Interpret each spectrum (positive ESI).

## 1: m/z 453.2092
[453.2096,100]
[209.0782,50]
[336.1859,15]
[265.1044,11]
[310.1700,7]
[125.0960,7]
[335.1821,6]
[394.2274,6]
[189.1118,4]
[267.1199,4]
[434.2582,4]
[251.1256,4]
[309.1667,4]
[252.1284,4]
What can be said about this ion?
Tentative composition C21H34NaO9+. Elutes at 4.5 min.

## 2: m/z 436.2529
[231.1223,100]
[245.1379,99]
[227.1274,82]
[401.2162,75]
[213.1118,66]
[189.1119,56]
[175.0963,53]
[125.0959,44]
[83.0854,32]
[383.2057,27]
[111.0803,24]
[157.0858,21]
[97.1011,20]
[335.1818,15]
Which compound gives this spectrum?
Neutral losses: H2O + NH3 to 401.2162. Tentative composition C20H38NO9+. Elutes at 4.5 min.

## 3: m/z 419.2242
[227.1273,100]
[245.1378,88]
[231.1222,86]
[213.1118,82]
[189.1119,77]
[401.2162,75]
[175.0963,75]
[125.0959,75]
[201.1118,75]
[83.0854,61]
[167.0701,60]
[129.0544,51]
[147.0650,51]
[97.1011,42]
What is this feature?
By mass alone: 147.0650 C6H11O4+, 129.0544 C6H9O3+, 125.0959 C8H13O+, 97.1011 C7H13+, 83.0854 C6H11+. Ranked ion formulas (unconfirmed): C18H36NaO9+ (87% of fragment height). Top candidate: [M+Na]+ of C18H36O9. Elutes at 4.6 min.

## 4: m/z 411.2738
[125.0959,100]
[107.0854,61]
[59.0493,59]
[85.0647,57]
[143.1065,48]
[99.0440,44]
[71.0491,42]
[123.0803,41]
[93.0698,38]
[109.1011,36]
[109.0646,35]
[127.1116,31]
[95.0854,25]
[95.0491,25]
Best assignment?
C23H39O6+; most likely C23H38O6 as [M+H]+. No structure assigned. Elutes at 4.6 min.

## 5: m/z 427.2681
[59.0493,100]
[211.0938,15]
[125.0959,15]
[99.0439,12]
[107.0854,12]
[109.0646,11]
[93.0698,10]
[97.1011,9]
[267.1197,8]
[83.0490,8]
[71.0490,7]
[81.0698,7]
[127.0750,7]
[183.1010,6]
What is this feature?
By mass alone: 125.0959 C8H13O+, 109.0646 C7H9O+, 107.0854 C8H11+, 99.0439 C5H7O2+, 59.0493 C3H7O+. Ranked ion formulas (unconfirmed): C23H39O7+ (90% of fragment height). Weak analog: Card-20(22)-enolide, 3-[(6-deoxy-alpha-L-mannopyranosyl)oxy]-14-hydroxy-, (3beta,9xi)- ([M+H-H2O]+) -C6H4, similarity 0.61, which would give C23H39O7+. Elutes at 4.6 min.

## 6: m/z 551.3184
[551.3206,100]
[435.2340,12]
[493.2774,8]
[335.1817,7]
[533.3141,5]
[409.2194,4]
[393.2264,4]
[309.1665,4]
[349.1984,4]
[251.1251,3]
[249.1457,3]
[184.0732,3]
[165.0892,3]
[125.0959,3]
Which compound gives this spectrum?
Tentative composition C28H48NaO9+. Elutes at 4.6 min.

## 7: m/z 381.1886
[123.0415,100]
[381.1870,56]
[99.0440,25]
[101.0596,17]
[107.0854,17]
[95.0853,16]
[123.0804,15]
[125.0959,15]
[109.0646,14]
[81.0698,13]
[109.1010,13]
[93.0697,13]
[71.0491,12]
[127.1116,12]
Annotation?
By mass alone: 123.0804 C8H11O+, 107.0854 C8H11+, 101.0596 C5H9O2+, 99.0440 C5H7O2+, 95.0853 C7H11+. Elutes at 4.6 min.

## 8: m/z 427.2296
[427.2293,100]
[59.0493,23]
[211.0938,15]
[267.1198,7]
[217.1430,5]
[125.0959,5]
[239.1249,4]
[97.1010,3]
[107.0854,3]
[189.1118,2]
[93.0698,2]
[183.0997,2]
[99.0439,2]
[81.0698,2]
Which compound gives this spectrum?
Tentative composition C20H36NaO8+. Elutes at 4.6 min.

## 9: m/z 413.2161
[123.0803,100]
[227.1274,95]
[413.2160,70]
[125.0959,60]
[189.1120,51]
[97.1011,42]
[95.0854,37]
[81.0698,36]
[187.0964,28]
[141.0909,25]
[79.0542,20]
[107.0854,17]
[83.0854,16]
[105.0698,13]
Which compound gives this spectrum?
Tentative composition C21H33O8+. Another ion of the same compound would help confirm this. Elutes at 4.6 min.

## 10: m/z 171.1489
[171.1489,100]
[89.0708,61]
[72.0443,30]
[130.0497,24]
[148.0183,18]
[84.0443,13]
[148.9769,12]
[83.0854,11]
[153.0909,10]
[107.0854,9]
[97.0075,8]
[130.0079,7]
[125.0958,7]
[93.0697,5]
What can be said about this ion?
C9H19N2O+; most likely C9H18N2O as [M+H]+. No structure assigned. Elutes at 4.6 min.
Possible structures for C9H18N2O [M+H]+ (probability): 3-Cyclohexyl-1,1-dimethylurea, CN(C)C(=O)NC1CCCCC1 (0.14) | other (0.86)

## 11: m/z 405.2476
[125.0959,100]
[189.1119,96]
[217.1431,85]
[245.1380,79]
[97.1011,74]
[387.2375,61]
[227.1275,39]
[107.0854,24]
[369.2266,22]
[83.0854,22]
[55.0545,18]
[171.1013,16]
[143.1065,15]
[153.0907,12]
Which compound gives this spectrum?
Neutral losses: H2O to 387.2375, 2 H2O to 369.2266. Tentative composition C20H37O8+. Elutes at 4.6 min.

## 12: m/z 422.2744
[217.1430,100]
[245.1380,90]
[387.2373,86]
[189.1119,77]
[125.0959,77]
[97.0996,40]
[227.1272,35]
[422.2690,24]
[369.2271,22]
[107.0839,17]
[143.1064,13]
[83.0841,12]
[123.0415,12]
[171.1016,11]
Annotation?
Neutral losses: H2O + NH3 to 387.2373. Tentative composition C20H40NO8+. Elutes at 4.6 min.

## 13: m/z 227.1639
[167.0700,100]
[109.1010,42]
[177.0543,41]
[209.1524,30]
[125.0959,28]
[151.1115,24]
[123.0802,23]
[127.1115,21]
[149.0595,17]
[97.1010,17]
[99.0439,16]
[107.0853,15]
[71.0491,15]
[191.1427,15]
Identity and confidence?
Neutral losses: H2O to 209.1524, 2 H2O to 191.1427. C13H23O3+; most likely C13H22O3 as [M+H]+. No structure assigned. Elutes at 4.6 min.

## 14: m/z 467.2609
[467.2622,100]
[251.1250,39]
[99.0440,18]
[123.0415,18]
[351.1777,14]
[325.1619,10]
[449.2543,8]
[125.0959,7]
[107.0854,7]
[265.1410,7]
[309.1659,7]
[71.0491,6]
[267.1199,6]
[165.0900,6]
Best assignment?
Tentative composition C23H40NaO8+. Elutes at 4.6 min.

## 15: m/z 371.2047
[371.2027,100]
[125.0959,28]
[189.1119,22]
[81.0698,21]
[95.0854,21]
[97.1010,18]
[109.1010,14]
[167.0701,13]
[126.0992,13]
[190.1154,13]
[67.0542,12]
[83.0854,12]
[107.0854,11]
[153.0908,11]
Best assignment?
By mass alone: 125.0959 C8H13O+, 109.1010 C8H13+, 97.1010 C7H13+, 95.0854 C7H11+, 81.0698 C6H9+. Ranked ion formulas (unconfirmed): C19H31O7+ (90% of fragment height). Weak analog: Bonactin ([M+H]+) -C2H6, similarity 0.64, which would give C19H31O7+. Elutes at 4.6 min.

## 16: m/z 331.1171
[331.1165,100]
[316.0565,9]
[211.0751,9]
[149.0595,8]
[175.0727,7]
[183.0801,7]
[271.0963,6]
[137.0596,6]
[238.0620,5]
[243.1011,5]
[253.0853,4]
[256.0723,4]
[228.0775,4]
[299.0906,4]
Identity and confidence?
Neutral losses: CH4O to 299.0906, C2H4O2 to 271.0963. C18H19O6+; most likely C18H18O6 as [M+H]+. No structure assigned. Elutes at 4.7 min.
Possible structures for C18H18O6 [M+H]+ (probability): COc1cc(C(C=O)=Cc2cc(OC)c(O)c(OC)c2)ccc1O (in silico) (0.08) | Dehydrodiveratraldehyde, COc1cc(C=O)cc(-c2cc(C=O)cc(OC)c2OC)c1OC (0.03) | other (0.89)

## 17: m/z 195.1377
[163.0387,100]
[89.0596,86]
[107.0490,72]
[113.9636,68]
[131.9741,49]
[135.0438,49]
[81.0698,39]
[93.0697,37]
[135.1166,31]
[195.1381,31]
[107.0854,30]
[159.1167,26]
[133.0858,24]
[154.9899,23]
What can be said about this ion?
Neutral losses: 2 H2O to 159.1167, C2H4O2 to 135.1166. C12H19O2+; most likely C12H18O2 as [M+H]+. No structure assigned. Elutes at 4.7 min.

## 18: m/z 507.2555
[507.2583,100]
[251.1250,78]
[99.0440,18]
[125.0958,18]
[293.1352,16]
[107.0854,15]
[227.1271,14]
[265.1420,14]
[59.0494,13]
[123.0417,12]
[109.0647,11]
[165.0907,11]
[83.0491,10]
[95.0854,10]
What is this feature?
C25H40NaO9+; most likely C25H40O9 as [M+Na]+. No structure assigned. Elutes at 4.7 min.

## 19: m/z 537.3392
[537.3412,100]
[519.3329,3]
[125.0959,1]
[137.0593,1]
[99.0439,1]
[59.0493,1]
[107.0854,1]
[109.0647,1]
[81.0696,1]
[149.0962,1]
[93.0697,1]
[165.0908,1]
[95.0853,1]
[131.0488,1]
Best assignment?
By mass alone: 125.0959 C8H13O+, 109.0647 C7H9O+, 107.0854 C8H11+, 99.0439 C5H7O2+, 59.0493 C3H7O+. Elutes at 4.7 min.

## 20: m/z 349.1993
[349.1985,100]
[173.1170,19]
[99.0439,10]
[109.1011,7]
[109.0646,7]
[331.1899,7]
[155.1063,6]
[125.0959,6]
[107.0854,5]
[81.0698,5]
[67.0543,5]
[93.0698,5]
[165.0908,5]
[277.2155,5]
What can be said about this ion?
Neutral losses: H2O to 331.1899. Tentative composition C20H29O5+. A better scan would help confirm this. Elutes at 4.7 min.

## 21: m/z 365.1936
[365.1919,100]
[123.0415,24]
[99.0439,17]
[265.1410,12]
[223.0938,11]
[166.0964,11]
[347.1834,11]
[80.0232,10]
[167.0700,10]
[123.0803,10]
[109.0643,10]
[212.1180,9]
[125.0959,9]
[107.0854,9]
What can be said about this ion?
Neutral losses: H2O to 347.1834. Tentative composition C18H30NaO6+. A better scan would help confirm this. Elutes at 4.7 min.

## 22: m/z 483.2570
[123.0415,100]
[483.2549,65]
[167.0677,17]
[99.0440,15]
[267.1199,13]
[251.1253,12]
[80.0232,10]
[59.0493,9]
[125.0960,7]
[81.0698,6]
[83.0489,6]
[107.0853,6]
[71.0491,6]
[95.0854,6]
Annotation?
Tentative composition C23H40NaO9+. Elutes at 4.7 min.

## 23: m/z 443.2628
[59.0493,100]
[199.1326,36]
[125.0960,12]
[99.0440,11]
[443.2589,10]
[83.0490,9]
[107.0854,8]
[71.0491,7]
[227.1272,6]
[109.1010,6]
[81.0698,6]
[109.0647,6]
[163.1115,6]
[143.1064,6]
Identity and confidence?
Tentative composition C23H39O8+. A better scan would help confirm this. Elutes at 4.7 min.

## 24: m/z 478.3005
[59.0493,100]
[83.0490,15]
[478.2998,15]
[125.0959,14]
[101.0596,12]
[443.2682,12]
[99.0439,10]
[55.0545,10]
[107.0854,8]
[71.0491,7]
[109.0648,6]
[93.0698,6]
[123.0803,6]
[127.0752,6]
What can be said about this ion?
C23H44NO9+; most likely C23H40O9 as [M+NH4]+. No structure assigned. Elutes at 4.7 min.

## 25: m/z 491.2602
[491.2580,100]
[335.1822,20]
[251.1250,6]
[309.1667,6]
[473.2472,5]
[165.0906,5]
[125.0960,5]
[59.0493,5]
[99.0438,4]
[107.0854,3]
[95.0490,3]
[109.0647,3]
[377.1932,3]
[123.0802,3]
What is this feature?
C25H40NaO8+; most likely C25H40O8 as [M+Na]+. No structure assigned. Elutes at 4.7 min.

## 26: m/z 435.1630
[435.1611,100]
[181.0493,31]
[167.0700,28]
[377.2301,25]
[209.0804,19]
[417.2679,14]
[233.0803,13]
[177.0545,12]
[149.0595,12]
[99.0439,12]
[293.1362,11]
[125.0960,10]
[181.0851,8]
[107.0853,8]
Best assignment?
By mass alone: 125.0960 C8H13O+, 107.0853 C8H11+, 99.0439 C5H7O2+. Elutes at 4.7 min.

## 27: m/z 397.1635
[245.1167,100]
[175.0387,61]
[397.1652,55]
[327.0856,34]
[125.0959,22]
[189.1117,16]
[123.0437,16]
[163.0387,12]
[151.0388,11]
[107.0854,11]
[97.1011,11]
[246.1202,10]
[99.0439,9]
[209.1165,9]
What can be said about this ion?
Tentative composition C23H25O6+. Elutes at 4.7 min.

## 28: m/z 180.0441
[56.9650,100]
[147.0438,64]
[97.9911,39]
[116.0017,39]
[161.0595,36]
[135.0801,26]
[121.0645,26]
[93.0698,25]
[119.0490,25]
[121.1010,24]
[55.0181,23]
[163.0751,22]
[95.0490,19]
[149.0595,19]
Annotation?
Probably not a sample metabolite as such: calcium adduct ion, CaC6H10N3O+. A better scan would help confirm this. Elutes at 4.7 min.

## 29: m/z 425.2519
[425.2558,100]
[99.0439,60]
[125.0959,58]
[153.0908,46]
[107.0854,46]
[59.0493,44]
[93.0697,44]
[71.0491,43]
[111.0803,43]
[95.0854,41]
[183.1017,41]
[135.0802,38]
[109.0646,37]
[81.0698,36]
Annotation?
Tentative composition C23H37O7+. Another ion of the same compound would help confirm this. Elutes at 4.8 min.

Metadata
Source given for the study: built environment
Instrument: Q Exactive
Setting: office building
Extract: 50% ethanol
Surface location: lounge2
Method: C18 positive ESI Q Exactive Plus
Material: wood surface swab
Study: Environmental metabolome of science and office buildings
Keywords: built environment
